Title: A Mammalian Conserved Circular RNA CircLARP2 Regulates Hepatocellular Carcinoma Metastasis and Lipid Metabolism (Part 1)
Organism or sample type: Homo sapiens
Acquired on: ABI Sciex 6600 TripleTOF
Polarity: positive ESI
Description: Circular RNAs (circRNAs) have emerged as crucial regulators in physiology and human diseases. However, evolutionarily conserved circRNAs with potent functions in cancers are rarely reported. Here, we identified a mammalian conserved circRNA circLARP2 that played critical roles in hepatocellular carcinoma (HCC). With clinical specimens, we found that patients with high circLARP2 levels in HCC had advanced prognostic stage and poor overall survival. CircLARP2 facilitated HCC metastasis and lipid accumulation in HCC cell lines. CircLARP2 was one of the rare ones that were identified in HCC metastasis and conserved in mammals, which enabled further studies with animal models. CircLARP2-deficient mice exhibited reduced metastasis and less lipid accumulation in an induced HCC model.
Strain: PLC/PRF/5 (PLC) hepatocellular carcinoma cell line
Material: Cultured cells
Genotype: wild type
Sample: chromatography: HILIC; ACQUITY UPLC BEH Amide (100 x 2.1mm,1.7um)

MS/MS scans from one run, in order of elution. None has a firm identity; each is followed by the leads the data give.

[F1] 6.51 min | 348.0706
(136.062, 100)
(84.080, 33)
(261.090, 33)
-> Ion formula probably C10H15N5O7P+.
Chance of each structure for C10H14N5O7P [M+H]+: 2'-Adenylic acid, Nc1ncnc2c1ncn2C1OC(CO)C(O)C1OP(=O)(O)O, p=0.26; none of these, p=0.74
Fragment ions: 84.080 C5H10N+

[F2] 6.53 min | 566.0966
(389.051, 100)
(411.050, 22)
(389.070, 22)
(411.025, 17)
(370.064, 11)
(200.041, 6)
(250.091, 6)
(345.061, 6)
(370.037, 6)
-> Tentative formulas, best first: C20H24NO18+ (100% of fragment height). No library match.

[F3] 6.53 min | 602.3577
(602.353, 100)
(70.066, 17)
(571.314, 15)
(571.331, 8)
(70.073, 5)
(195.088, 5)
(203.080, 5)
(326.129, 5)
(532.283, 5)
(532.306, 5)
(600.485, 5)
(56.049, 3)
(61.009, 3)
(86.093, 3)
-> Losses from the precursor: CH5N to 571.314. By mass alone: 70.066 C4H8N+, 56.049 C3H6N+. Formula: undetermined. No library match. The spectrum may be mixed.

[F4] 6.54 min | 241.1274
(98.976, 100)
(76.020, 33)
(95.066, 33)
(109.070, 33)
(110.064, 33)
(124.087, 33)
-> Ion formula probably C10H17N4O3+. A better scan would help confirm this. Some main peaks are unassigned, so the spectrum may be mixed. The spectrum may be mixed.

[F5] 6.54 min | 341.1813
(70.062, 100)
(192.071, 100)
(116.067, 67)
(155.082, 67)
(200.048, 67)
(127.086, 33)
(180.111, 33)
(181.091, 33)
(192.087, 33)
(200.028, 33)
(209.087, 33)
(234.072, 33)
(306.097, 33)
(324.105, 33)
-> Ion formula probably C15H25N4O5+. The spectrum may be mixed.

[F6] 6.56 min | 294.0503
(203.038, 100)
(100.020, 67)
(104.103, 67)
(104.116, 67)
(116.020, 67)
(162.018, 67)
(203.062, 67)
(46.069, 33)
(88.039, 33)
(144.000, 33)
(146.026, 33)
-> Ion formula probably C8H18KNO6P+. Another ion of the same compound would help confirm this. Some main peaks are unassigned, so the spectrum may be mixed.

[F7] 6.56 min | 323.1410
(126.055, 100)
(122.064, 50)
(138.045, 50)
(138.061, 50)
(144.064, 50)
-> The ion is C12H23N2O8+. A better scan would help confirm this.
Fragment ions: 144.064 C6H10NO3+; 126.055 C6H8NO2+

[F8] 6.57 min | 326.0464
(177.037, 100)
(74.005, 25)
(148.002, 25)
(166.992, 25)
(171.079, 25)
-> Formula: undetermined. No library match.

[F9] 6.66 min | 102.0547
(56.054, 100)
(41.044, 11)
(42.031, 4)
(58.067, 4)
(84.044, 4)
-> The ion is C4H8NO2+. Some main peaks are unassigned, so the spectrum may be mixed.

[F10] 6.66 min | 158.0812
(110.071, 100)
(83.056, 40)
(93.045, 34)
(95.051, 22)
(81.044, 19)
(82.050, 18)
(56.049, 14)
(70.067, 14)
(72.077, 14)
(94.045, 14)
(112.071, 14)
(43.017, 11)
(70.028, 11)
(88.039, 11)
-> Ion formula probably C7H12NO3+. Another ion of the same compound would help confirm this. The spectrum may be mixed.

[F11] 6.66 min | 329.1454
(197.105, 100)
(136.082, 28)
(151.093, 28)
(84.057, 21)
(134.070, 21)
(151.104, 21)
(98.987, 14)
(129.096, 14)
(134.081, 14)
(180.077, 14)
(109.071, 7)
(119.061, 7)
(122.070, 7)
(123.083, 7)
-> Losses from the precursor: C5H8O4 to 197.105. By mass alone: 134.081 C5H12NO3+. Formula: undetermined. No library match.

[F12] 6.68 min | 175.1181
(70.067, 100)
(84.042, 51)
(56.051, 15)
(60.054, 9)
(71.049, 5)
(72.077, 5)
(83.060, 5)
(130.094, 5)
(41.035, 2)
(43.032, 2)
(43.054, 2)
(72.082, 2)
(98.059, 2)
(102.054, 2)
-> The ion is C6H15N4O2+. Some main peaks are unassigned, so the spectrum may be mixed.

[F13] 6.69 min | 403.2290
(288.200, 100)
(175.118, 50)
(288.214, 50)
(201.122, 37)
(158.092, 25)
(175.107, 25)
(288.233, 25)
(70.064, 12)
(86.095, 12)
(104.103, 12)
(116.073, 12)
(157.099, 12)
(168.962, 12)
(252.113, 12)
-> [M+H]+ of C16H30N6O6; a weak lead is Asp-Ile-Arg, CCC(C)C(NC(=O)C(N)CC(=O)O)C(=O)NC(CCCN=C(N)N)C(=O)O or something close to it. Class: Polypeptides. A better scan would help confirm this.
Chance of each structure for C16H30N6O6 [M+H]+: aspartylleucylarginine, CC(C)CC(NC(=O)C(N)CC(=O)O)C(=O)NC(CCCN=C(N)N)C(=O)O, p=0.16; Asp-Ile-Arg, CCC(C)C(NC(=O)C(N)CC(=O)O)C(=O)NC(CCCN=C(N)N)C(=O)O, p=0.07; none of these, p=0.77
Fragment ions: 288.200 C12H26N5O3+; 201.122 C9H17N2O3+; 175.118 C6H15N4O2+; 175.107 C7H15N2O3+; 158.092 C6H12N3O2+; 70.064 C4H8N+

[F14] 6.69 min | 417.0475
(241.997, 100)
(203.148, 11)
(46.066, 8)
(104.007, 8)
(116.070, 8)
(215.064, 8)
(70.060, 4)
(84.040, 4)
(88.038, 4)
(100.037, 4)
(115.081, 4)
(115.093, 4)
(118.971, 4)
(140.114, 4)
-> By mass alone: 116.070 C5H10NO2+, 46.066 C2H8N+. Formula: undetermined. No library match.

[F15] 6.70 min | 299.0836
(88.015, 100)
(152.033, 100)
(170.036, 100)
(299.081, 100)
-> Likely .gamma.-Glutamyl-L-glutamic Acid, NC(CCC(=O)NC(CCC(=O)O)C(=O)O)C(=O)O (C10H16N2O7, [M+Na]+).
Chance of each structure for C10H16N2O7 [M+Na]+: .gamma.-Glutamyl-L-glutamic Acid, NC(CCC(=O)NC(CCC(=O)O)C(=O)O)C(=O)O, p=0.71; none of these, p=0.29
Fragment ions: 299.081 precursor; 88.015 C4H3NNa+

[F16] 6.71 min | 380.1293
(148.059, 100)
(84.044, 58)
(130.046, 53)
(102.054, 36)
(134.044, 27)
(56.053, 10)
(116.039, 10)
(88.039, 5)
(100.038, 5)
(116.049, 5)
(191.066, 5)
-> By mass alone: 116.049 C8H6N+, 102.054 C4H8NO2+, 88.039 C3H6NO2+, 84.044 C4H6NO+. Formula: undetermined. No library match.

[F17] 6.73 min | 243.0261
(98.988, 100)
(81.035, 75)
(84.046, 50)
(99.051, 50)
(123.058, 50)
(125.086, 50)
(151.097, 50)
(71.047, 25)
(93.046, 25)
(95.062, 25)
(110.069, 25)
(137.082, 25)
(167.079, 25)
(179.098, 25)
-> Ion formula probably C6H12O8P+. A better scan would help confirm this. Some main peaks are unassigned, so the spectrum may be mixed.

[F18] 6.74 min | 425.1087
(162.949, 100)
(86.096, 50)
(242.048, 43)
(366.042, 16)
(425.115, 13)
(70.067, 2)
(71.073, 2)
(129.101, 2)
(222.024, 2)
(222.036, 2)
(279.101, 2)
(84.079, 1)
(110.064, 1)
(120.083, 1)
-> The ion is C13H27KN2O9P+. Another ion of the same compound would help confirm this. Some main peaks are unassigned, so the spectrum may be mixed.

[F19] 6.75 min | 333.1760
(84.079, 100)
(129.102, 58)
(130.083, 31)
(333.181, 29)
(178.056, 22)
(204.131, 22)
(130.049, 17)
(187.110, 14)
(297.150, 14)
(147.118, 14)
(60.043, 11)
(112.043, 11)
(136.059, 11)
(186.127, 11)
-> Formula: undetermined. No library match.

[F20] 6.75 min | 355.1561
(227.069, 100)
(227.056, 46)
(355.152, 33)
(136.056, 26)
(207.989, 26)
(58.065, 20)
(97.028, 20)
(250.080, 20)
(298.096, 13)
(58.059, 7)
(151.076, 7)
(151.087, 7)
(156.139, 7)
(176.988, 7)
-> By mass alone: 156.139 C9H18NO+, 58.065 C3H8N+. Formula: undetermined. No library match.

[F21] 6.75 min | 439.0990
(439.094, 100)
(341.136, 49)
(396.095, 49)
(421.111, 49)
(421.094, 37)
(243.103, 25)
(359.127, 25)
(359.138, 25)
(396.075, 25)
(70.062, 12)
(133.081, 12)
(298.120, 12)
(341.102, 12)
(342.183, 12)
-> Losses from the precursor: HNCO to 396.095. Formula: undetermined. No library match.

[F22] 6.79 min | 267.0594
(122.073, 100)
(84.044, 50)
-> C9H12N2NaO6+; most likely C9H12N2O6 as [M+Na]+. No structure assigned. Another ion of the same compound would help confirm this. The spectrum may be mixed.
Fragment ions: 84.044 C4H6NO+

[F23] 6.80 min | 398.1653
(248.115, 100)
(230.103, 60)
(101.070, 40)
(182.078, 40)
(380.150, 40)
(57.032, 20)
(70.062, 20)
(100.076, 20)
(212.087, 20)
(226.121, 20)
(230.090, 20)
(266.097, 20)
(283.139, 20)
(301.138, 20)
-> By mass alone: 101.070 C4H9N2O+, 57.032 C3H5O+. Formula: undetermined. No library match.

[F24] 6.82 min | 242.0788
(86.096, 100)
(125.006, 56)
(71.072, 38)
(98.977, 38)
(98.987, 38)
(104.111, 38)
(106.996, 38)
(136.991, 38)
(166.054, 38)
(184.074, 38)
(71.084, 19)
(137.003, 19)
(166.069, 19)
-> By mass alone: 86.096 C5H12N+, 71.084 C5H11+. Formula: undetermined. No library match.

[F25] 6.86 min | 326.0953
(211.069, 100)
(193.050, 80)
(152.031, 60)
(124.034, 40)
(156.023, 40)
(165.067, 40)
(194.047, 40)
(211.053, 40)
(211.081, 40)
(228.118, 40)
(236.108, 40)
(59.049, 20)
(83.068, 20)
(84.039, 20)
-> Losses from the precursor: H3PO4 to 228.118. By mass alone: 59.049 C3H7O+. Formula: undetermined. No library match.

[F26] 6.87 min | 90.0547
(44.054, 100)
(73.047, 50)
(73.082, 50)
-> Ion formula probably C3H8NO2+. May be an in-source fragment. Some main peaks are unassigned, so the spectrum may be mixed.

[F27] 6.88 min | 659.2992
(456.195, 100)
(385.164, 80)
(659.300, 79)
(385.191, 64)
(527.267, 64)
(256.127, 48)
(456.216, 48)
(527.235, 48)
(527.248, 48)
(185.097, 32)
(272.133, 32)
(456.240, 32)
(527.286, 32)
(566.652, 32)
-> Losses from the precursor: C8H13NO5 to 456.216. Formula: undetermined. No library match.

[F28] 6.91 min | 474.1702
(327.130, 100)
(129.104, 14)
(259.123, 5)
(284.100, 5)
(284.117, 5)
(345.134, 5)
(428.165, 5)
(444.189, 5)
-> Tentative formulas, best first: C23H28N3O6S+ (78% of fragment height). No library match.

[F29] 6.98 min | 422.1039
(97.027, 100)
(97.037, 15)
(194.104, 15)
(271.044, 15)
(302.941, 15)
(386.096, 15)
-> Ion formula probably C14H25KNO11+. Another ion of the same compound would help confirm this. The spectrum may be mixed.
Fragment ions: 271.044 C11H11O8+; 97.027 C5H5O2+
